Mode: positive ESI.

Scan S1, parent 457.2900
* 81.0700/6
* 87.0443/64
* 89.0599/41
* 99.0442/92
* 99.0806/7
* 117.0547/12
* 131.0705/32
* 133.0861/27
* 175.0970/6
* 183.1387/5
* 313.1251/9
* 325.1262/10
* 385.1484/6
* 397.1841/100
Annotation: Small ions: 131.0705 C6H11O3+, 117.0547 C5H9O3+, 99.0806 C6H11O+, 99.0442 C5H7O2+, 89.0599 C4H9O2+, 87.0443 C4H7O2+, 81.0700 C6H9+. Often a marker: 89.0599 (polyethylene glycol unit); isomers are possible. Elutes at 7.9 min.

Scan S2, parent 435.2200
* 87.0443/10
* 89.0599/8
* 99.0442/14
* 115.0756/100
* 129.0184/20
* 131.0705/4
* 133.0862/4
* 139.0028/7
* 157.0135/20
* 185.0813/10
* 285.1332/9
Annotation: Small ions: 157.0135 C6H5O5+, 129.0184 C5H5O4+, 115.0756 C6H11O2+, 99.0442 C5H7O2+, 89.0599 C4H9O2+, 87.0443 C4H7O2+. Candidate ion formulas, none certain: C24H35O5S+ (87% of fragment height). Elutes at 7.9 min.

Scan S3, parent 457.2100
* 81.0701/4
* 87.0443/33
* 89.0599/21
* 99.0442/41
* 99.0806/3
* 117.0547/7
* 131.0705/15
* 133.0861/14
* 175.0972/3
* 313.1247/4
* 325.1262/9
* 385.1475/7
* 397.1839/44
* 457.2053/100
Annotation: Small ions: 131.0705 C6H11O3+, 117.0547 C5H9O3+, 99.0806 C6H11O+, 99.0442 C5H7O2+, 89.0599 C4H9O2+, 87.0443 C4H7O2+, 81.0701 C6H9+. Often a marker: 89.0599 (polyethylene glycol unit); isomers are possible. Elutes at 7.9 min.

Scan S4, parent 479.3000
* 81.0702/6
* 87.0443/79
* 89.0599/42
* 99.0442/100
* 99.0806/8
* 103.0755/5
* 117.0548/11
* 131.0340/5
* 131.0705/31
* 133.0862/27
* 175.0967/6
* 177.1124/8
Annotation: Small ions: 131.0705 C6H11O3+, 117.0548 C5H9O3+, 99.0806 C6H11O+, 99.0442 C5H7O2+, 89.0599 C4H9O2+, 87.0443 C4H7O2+, 81.0702 C6H9+. Often a marker: 89.0599 (polyethylene glycol unit); isomers are possible. Candidate ion formulas, none certain: C27H43O7+ (95% of fragment height). Elutes at 7.9 min.

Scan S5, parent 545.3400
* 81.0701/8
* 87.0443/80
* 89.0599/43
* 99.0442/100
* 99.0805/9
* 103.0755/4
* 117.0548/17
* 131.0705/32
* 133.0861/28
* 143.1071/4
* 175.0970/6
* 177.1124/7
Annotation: Small ions: 131.0705 C6H11O3+, 117.0548 C5H9O3+, 99.0805 C6H11O+, 99.0442 C5H7O2+, 89.0599 C4H9O2+, 87.0443 C4H7O2+, 81.0701 C6H9+. Often a marker: 89.0599 (polyethylene glycol unit); isomers are possible. Elutes at 7.9 min.

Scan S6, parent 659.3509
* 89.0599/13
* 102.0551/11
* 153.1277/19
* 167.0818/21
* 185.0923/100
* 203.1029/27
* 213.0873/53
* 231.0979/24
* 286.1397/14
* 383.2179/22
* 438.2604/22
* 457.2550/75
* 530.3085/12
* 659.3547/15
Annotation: Neutral losses: C5H7NO3 to 530.3085. Small ions: 167.0818 C8H11N2O2+, 153.1277 C10H17O+, 102.0551 C4H8NO2+, 89.0599 C4H9O2+. Candidate ion formulas, none certain: C30H51N4O12+ (100% of fragment height). Elutes at 7.9 min.

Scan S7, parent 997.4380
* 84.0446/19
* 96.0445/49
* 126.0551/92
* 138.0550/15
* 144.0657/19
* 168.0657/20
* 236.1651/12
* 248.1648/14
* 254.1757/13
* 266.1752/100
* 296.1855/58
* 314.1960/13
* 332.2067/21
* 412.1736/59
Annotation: Small ions: 168.0657 C8H10NO3+, 144.0657 C6H10NO3+, 138.0550 C7H8NO2+, 126.0551 C6H8NO2+, 96.0445 C5H6NO+, 84.0446 C4H6NO+. Often a marker: 84.0446 (glutamate or glutamine fragment); isomers are possible. Elutes at 8.0 min.

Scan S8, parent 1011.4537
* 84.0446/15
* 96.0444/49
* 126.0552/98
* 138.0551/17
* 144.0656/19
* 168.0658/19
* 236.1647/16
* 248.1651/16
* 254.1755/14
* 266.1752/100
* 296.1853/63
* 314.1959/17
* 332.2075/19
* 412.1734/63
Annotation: Small ions: 168.0658 C8H10NO3+, 144.0656 C6H10NO3+, 138.0551 C7H8NO2+, 126.0552 C6H8NO2+, 96.0444 C5H6NO+, 84.0446 C4H6NO+. Elutes at 8.0 min.

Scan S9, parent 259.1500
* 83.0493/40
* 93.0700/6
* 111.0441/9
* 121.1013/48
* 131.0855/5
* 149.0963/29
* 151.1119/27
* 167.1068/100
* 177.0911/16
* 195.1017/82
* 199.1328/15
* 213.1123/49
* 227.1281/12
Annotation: Small ions: 131.0855 C10H11+, 121.1013 C9H13+, 93.0700 C7H9+. Elutes at 8.1 min.

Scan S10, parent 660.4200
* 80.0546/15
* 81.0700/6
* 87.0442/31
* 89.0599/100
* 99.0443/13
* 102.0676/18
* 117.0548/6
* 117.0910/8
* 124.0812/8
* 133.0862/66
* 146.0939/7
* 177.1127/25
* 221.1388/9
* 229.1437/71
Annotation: C30H62NO14+; most likely C30H58O14 as [M+NH4]+. No structure assigned. Elutes at 8.1 min.
Fragment ions: m/z 81.0700 C6H9+ | m/z 87.0442 C4H7O2+ | m/z 89.0599 C4H9O2+ | m/z 99.0443 C5H7O2+ | m/z 117.0548 C5H9O3+ | m/z 117.0910 C6H13O2+ | m/z 177.1127 C8H17O4+ | m/z 221.1388 C10H21O5+ | m/z 229.1437 C12H21O4+

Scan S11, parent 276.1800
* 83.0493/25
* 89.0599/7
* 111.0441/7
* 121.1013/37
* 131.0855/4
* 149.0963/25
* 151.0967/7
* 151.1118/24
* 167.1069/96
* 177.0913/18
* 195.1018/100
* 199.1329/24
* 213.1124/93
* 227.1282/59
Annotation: Candidate ion formulas, none certain: C13H26NO5+ (96% of fragment height). If C13H26NO5+: fragments: 227.1282 C12H19O4+, 213.1124 C11H17O4+, 199.1329 C11H19O3+, 195.1018 C11H15O3+, 177.0913 C11H13O2+, 167.1069 C10H15O2+, 151.1118 C10H15O+, 151.0967 C6H15O4+, 149.0963 C10H13O+, 131.0855 C10H11+, 121.1013 C9H13+, 111.0441 C6H7O2+, 89.0599 C4H9O2+, 83.0493 C5H7O+. Elutes at 8.1 min.

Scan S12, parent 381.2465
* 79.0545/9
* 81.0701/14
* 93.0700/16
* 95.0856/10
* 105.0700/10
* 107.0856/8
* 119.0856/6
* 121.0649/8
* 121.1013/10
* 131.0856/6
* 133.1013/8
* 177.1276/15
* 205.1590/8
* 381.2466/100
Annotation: Small ions: 131.0856 C10H11+, 121.1013 C9H13+, 121.0649 C8H9O+, 119.0856 C9H11+, 107.0856 C8H11+, 105.0700 C8H9+, 95.0856 C7H11+, 93.0700 C7H9+, 81.0701 C6H9+, 79.0545 C6H7+. Candidate ion formulas, none certain: C22H37O3S+ (100% of fragment height). Elutes at 8.2 min.

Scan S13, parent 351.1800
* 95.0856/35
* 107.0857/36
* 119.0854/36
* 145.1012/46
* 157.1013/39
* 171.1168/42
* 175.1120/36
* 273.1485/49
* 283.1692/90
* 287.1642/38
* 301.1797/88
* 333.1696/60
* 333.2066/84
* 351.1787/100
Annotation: C19H27O6+; most likely C19H26O6 as [M+H]+. No structure assigned. Elutes at 8.2 min.
Fragment ions: m/z 95.0856 C7H11+ | m/z 107.0857 C8H11+ | m/z 119.0854 C9H11+ | m/z 145.1012 C11H13+ | m/z 157.1013 C12H13+ | m/z 171.1168 C13H15+ | m/z 175.1120 C12H15O+ | m/z 273.1485 C17H21O3+ | m/z 287.1642 C18H23O3+ | m/z 333.1696 C19H25O5+ | m/z 351.1787 precursor

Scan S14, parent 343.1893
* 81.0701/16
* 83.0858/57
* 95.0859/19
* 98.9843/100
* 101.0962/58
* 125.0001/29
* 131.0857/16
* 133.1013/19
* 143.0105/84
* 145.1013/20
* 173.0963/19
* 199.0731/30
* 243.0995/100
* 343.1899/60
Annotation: C14H32O7P+; most likely C14H31O7P as [M+H]+. No structure assigned. This scan alone may not settle the call. Elutes at 8.2 min.
Fragment ions: m/z 81.0701 C6H9+ | m/z 83.0858 C6H11+ | m/z 95.0859 C7H11+ | m/z 98.9843 H4O4P+ | m/z 101.0962 C6H13O+ | m/z 125.0001 C2H6O4P+ | m/z 131.0857 C10H11+ | m/z 143.0105 C2H8O5P+ | m/z 145.1013 C11H13+ | m/z 173.0963 C12H13O+ | m/z 199.0731 C6H16O5P+ | m/z 243.0995 C8H20O6P+ | m/z 343.1899 precursor
Ranked candidates for C14H31O7P [M+H]+: bis(2-butoxyethyl) 2-hydroxyethyl phosphate, CCCCOCCOP(=O)(OCCO)OCCOCCCC: 0.19 | something else: 0.81

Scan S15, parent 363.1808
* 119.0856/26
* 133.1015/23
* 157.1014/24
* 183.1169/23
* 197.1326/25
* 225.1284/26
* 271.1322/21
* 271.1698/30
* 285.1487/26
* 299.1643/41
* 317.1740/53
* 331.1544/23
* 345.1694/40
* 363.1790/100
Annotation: C20H27O6+; most likely C20H26O6 as [M+H]+. No structure assigned. Elutes at 8.2 min.
Fragment ions: m/z 119.0856 C9H11+ | m/z 157.1014 C12H13+ | m/z 183.1169 C14H15+ | m/z 197.1326 C15H17+ | m/z 225.1284 C16H17O+ | m/z 271.1322 C17H19O3+ | m/z 271.1698 C18H23O2+ | m/z 285.1487 C18H21O3+ | m/z 299.1643 C19H23O3+ | m/z 331.1544 C19H23O5+ | m/z 345.1694 C20H25O5+ | m/z 363.1790 precursor

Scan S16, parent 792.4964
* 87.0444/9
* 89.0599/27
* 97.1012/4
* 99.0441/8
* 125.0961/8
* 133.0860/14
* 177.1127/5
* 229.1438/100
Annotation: C36H74NO17+; most likely C36H70O17 as [M+NH4]+. No structure assigned. Elutes at 8.2 min.
Fragment ions: m/z 87.0444 C4H7O2+ | m/z 89.0599 C4H9O2+ | m/z 97.1012 C7H13+ | m/z 99.0441 C5H7O2+ | m/z 125.0961 C8H13O+ | m/z 177.1127 C8H17O4+ | m/z 229.1438 C12H21O4+
Ranked candidates for C36H70O17 [M+NH4]+: COC(=O)CCCCCCCC(=O)OCCOCCOCCOCCOCCOCCOCCOCCOCCOCCOCCOCCOCCO (in silico): 0.13 | O=C(O)CCCCCCCCC(=O)OCCOCCOCCOCCOCCOCCOCCOCCOCCOCCOCCOCCOCCO (in silico): 0.03 | something else: 0.84

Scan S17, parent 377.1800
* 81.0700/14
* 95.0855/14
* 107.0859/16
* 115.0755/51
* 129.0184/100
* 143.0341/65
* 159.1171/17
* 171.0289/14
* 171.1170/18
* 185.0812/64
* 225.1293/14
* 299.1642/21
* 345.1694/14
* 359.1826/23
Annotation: [M+H]+ of C17H28O9; a weak lead is CCCCOC(=O)CC(O)(CC(=O)OCCCC)C(=O)OCC(=O)OC or something close to it. Likely class: Carboxylic acids and derivatives. Elutes at 8.3 min.
Fragment ions: m/z 81.0700 C6H9+ | m/z 95.0855 C7H11+ | m/z 107.0859 C8H11+ | m/z 115.0755 C6H11O2+ | m/z 129.0184 C5H5O4+ | m/z 143.0341 C6H7O4+ | m/z 159.1171 C12H15+ | m/z 171.0289 C7H7O5+ | m/z 171.1170 C13H15+ | m/z 185.0812 C9H13O4+

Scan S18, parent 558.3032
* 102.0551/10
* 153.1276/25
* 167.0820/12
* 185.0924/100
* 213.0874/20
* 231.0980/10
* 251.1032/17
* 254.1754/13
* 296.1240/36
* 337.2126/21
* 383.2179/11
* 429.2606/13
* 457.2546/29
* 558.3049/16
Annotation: Tentative composition C26H44N3O10+. Elutes at 8.3 min.
Fragment ions: m/z 102.0551 C4H8NO2+ | m/z 153.1276 C10H17O+ | m/z 167.0820 C8H11N2O2+ | m/z 185.0924 C8H13N2O3+ | m/z 213.0874 C9H13N2O4+ | m/z 231.0980 C9H15N2O5+ | m/z 251.1032 C12H15N2O4+ | m/z 254.1754 C14H24NO3+ | m/z 296.1240 C13H18N3O5+ | m/z 337.2126 C18H29N2O4+ | m/z 383.2179 C19H31N2O6+ | m/z 429.2606 C21H37N2O7+ | m/z 457.2546 C22H37N2O8+ | m/z 558.3049 precursor

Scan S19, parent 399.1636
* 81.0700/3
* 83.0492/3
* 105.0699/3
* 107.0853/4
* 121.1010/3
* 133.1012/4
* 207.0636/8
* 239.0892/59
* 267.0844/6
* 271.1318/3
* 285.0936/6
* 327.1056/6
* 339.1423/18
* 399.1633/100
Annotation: Tentative composition C17H28NaO9+. This scan alone may not settle the call. Elutes at 8.3 min.
Fragment ions: m/z 81.0700 C6H9+ | m/z 83.0492 C5H7O+ | m/z 105.0699 C8H9+ | m/z 107.0853 C8H11+ | m/z 121.1010 C9H13+ | m/z 207.0636 C9H12NaO4+ | m/z 239.0892 C10H16NaO5+ | m/z 267.0844 C11H16NaO6+ | m/z 327.1056 C13H20NaO8+ | m/z 339.1423 C15H24NaO7+ | m/z 399.1633 precursor

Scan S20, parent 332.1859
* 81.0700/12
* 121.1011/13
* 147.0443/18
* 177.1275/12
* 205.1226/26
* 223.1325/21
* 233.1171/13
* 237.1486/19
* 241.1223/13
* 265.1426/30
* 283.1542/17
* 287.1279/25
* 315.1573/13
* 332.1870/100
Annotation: Tentative composition C19H26NO4+. Elutes at 8.4 min.
Fragment ions: m/z 81.0700 C6H9+ | m/z 121.1011 C9H13+ | m/z 147.0443 C9H7O2+ | m/z 177.1275 C12H17O+ | m/z 205.1226 C13H17O2+ | m/z 223.1325 C13H19O3+ | m/z 233.1171 C14H17O3+ | m/z 237.1486 C14H21O3+ | m/z 241.1223 C16H17O2+ | m/z 287.1279 C17H19O4+ | m/z 332.1870 precursor

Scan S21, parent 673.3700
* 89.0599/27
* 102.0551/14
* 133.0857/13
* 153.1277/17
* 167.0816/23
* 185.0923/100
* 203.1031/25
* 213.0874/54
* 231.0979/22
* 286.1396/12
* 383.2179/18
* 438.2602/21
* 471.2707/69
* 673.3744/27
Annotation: Small ions: 167.0816 C8H11N2O2+, 153.1277 C10H17O+, 102.0551 C4H8NO2+, 89.0599 C4H9O2+. Often a marker: 89.0599 (polyethylene glycol unit); isomers are possible. Elutes at 8.4 min.

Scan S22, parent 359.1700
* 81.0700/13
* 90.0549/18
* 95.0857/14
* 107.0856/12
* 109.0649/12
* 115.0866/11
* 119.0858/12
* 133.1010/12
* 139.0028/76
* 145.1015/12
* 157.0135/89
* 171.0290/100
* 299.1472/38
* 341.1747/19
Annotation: C17H27O8+; most likely C17H26O8 as [M+H]+. No structure assigned. Elutes at 8.4 min.
Fragment ions: m/z 81.0700 C6H9+ | m/z 95.0857 C7H11+ | m/z 107.0856 C8H11+ | m/z 109.0649 C7H9O+ | m/z 119.0858 C9H11+ | m/z 145.1015 C11H13+ | m/z 157.0135 C6H5O5+ | m/z 171.0290 C7H7O5+

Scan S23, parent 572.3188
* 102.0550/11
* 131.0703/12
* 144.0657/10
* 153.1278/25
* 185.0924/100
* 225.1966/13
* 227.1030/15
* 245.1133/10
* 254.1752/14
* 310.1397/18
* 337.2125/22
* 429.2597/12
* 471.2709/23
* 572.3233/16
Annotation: Candidate ion formulas, none certain: C27H46N3O10+ (93% of fragment height). The first would be C27H45N3O10 as [M+H]+. If C27H46N3O10+: assigned ions: 471.2709 C23H39N2O8+, 429.2597 C21H37N2O7+, 337.2125 C18H29N2O4+, 310.1397 C14H20N3O5+, 254.1752 C14H24NO3+, 245.1133 C10H17N2O5+, 227.1030 C10H15N2O4+, 225.1966 C13H25N2O+, 185.0924 C8H13N2O3+, 153.1278 C10H17O+, 144.0657 C6H10NO3+, 131.0703 C6H11O3+, 102.0550 C4H8NO2+. Elutes at 8.5 min.

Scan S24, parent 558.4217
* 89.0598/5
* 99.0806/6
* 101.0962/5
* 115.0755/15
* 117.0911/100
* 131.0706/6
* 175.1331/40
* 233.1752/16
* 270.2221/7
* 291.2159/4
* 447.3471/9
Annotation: Tentatively PPG (9), CC(O)COC(C)COC(C)COC(C)COC(C)COC(C)COC(C)COC(C)COC(C)CO (C27H56O10, [M+NH4]+). Likely class: Organooxygen compounds. Elutes at 8.5 min.
Fragment ions: m/z 89.0598 C4H9O2+ | m/z 99.0806 C6H11O+ | m/z 101.0962 C6H13O+ | m/z 115.0755 C6H11O2+ | m/z 117.0911 C6H13O2+ | m/z 131.0706 C6H11O3+ | m/z 175.1331 C9H19O3+ | m/z 233.1752 C12H25O4+ | m/z 270.2221 C19H28N+
Ranked candidates for C27H56O10 [M+NH4]+: PPG (9), CC(O)COC(C)COC(C)COC(C)COC(C)COC(C)COC(C)COC(C)COC(C)CO: 0.66 | something else: 0.34

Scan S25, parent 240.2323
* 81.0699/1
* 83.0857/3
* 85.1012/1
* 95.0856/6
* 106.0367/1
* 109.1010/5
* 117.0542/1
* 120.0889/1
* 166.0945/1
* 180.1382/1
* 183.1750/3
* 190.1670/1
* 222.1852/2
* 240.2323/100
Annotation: Tentative composition C15H30NO+. Elutes at 8.6 min.
Fragment ions: m/z 81.0699 C6H9+ | m/z 83.0857 C6H11+ | m/z 85.1012 C6H13+ | m/z 95.0856 C7H11+ | m/z 109.1010 C8H13+ | m/z 183.1750 C12H23O+ | m/z 240.2323 precursor

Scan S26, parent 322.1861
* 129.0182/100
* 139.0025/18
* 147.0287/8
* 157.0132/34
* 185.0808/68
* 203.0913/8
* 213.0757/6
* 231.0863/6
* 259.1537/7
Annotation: [M+NH4]+ of C14H24O7; a weak lead is 1,3-Dibutyl citrate, CCCCOC(=O)CC(O)(CC(=O)OCCCC)C(=O)O or something close to it. Likely class: Carboxylic acids and derivatives. Elutes at 8.6 min.
Fragment ions: m/z 129.0182 C5H5O4+ | m/z 147.0287 C5H7O5+ | m/z 157.0132 C6H5O5+ | m/z 203.0913 C9H15O5+ | m/z 259.1537 C13H23O5+
Ranked candidates for C14H24O7 [M+NH4]+: 1,3-Dibutyl citrate, CCCCOC(=O)CC(O)(CC(=O)OCCCC)C(=O)O: 0.28 | 5-butoxy-3-butoxycarbonyl-3-hydroxy-5-oxopentanoic acid, CCCCOC(=O)CC(O)(CC(=O)O)C(=O)OCCCC: 0.09 | something else: 0.63

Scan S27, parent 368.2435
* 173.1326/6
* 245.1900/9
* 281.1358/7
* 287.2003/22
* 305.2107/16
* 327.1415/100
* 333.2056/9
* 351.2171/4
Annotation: C20H34NO5+; most likely C20H30O5 as [M+NH4]+. No structure assigned. Much of the strong signal is not assigned to this ion. Elutes at 8.6 min.

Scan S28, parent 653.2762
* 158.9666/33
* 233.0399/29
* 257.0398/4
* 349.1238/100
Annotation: Candidate ion formulas, none certain: C29H50O12PS+ (97% of fragment height). The first would be C29H49O12PS as [M+H]+. If C29H50O12PS+: main product ions: 349.1238 C15H26O5PS+, 233.0399 C9H14O3PS+. Elutes at 8.6 min.

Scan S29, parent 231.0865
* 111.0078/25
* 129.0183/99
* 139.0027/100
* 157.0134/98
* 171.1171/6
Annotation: Ion formula C10H15O6+; adduct and structure open. Likely class: Carboxylic acids and derivatives. Elutes at 8.6 min.
Fragment ions: m/z 111.0078 C5H3O3+ | m/z 129.0183 C5H5O4+ | m/z 157.0134 C6H5O5+

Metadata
Source given for the study: environmental samples
Mass spectrometer: Q Exactive
Preparation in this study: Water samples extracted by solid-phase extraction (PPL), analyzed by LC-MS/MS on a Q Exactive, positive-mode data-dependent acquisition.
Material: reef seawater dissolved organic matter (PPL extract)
Extract: solid-phase extraction (PPL)
Setting: coral reef, Moorea
Dataset: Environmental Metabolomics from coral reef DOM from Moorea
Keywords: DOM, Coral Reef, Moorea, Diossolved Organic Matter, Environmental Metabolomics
